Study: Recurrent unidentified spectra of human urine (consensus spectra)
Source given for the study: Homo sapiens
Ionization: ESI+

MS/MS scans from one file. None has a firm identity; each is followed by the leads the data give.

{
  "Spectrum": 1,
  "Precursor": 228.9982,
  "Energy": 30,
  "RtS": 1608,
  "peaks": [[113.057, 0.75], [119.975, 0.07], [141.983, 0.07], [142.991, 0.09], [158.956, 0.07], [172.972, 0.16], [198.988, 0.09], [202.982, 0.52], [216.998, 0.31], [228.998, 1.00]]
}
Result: Reads as inorganic or metal-containing ion. (p = 0.80)

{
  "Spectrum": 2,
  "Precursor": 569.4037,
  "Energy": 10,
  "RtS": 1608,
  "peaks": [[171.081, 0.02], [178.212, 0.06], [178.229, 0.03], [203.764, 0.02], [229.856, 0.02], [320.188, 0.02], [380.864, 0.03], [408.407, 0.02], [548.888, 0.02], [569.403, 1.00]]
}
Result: Ion formula C30H58NaO8+; adduct and structure open. This ion alone may not settle the call.

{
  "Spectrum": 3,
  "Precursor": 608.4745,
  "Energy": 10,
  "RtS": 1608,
  "peaks": [[91.108, 0.02], [106.091, 0.02], [178.214, 0.03], [304.239, 0.03], [309.279, 0.37, "C20H37O2+"], [390.108, 0.02], [465.430, 0.02, "C30H57O3+ loss of C2H9NO6"], [582.548, 0.02], [591.447, 0.32, "C32H63O9+ loss of NH3"], [608.474, 1.00, "C32H66NO9+ precursor"]]
}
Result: Ion C32H66NO9+, likely [M+NH4]+ of C32H62O9; structure open. Class: Fatty Acyls. This scan alone may not settle the call. (p = 0.93).
Chance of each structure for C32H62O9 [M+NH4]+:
  CCCCCCCCC=CCCCCCCCC(=O)OCCOCCOCCOCCOCCOCCOCCO (in silico) 0.19
  not listed 0.81

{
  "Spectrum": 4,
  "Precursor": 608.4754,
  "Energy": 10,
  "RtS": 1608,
  "peaks": [[133.086, 0.02], [143.189, 0.02], [169.146, 0.02], [291.207, 0.02], [309.280, 0.35, "C20H37O2+"], [431.725, 0.02], [444.240, 0.02], [500.311, 0.02], [591.447, 0.23, "C32H63O9+ loss of NH3"], [608.474, 1.00, "C32H66NO9+ precursor"]]
}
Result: Ion C32H66NO9+, likely [M+NH4]+ of C32H62O9; structure open. Class: Fatty Acyls. This scan alone may not settle the call. (p = 0.93).
Chance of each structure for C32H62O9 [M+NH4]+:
  CCCCCCCCC=CCCCCCCCC(=O)OCCOCCOCCOCCOCCOCCOCCO (in silico) 0.19
  not listed 0.81

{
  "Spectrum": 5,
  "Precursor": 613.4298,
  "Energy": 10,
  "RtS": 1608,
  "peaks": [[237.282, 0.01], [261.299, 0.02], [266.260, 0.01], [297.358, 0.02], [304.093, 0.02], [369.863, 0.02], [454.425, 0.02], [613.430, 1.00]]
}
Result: Ion formula C32H62NaO9+; adduct and structure open. This ion alone may not settle the call.

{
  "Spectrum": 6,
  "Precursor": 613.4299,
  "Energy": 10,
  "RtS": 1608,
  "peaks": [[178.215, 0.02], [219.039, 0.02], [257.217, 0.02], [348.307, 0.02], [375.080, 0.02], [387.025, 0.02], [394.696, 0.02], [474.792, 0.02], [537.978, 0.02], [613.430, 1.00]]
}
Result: Ion formula C32H62NaO9+; adduct and structure open. This ion alone may not settle the call.

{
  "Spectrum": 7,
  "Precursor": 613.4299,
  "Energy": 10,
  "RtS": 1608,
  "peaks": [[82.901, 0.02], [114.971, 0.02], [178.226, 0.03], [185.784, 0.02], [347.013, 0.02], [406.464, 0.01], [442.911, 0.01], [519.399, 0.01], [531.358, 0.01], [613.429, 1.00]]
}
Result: Ion formula C32H62NaO9+; adduct and structure open. This ion alone may not settle the call.

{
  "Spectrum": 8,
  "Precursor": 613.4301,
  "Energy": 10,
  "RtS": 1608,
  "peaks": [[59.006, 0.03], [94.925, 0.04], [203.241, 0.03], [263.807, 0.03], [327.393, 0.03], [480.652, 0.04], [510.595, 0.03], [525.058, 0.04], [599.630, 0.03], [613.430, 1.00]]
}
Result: Ion formula C32H62NaO9+; adduct and structure open. This ion alone may not settle the call.
